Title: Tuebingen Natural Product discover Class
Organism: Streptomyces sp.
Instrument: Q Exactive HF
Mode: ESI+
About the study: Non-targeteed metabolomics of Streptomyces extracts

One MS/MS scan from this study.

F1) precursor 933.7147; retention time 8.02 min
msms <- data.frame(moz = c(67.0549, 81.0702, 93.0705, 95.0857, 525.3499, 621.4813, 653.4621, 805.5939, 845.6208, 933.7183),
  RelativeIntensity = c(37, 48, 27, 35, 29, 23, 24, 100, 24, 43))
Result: Ion formula probably C57H98NaO8+. Another ion of the same compound would help confirm this.
